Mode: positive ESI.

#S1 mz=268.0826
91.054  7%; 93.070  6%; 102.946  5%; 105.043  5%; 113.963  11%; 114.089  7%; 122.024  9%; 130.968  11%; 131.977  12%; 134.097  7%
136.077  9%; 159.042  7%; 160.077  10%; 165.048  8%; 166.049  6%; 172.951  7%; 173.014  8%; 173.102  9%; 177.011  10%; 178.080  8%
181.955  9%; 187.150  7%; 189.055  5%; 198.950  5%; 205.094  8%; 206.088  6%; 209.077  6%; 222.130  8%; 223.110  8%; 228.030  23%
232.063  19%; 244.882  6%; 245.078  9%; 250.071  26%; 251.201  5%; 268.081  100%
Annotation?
Neutral losses: H2O to 250.071, C6H10O4 to 122.024. By mass alone: 134.097 C9H12N+, 93.070 C7H9+, 91.054 C7H7+. Often a marker: 91.054 (benzyl or tropylium); isomers are possible. It comes off at 2.3 min.

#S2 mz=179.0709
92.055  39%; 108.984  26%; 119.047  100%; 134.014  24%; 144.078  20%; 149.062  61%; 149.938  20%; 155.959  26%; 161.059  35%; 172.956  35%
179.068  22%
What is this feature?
Tentative composition C10H11O3+. This scan alone may not settle the call. It comes off at 2.0 min.

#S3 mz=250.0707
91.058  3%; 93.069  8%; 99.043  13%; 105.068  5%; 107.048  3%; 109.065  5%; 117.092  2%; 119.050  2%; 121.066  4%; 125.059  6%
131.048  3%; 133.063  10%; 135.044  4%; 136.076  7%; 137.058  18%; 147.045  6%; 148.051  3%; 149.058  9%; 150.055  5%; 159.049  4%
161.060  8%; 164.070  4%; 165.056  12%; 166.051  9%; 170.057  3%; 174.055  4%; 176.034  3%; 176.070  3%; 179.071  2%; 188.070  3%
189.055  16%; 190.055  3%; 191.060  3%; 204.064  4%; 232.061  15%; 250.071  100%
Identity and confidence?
Tentative composition C12H12NO5+. It comes off at 2.9 min.

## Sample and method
Organism: Homo sapiens
Mass spectrometer: maXis
Study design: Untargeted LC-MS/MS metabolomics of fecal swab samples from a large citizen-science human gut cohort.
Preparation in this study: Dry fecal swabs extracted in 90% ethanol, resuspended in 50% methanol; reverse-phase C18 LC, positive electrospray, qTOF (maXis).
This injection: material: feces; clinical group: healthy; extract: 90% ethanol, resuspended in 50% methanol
Title: AmericanGut3K dataset
Tags: Fecal
Accession: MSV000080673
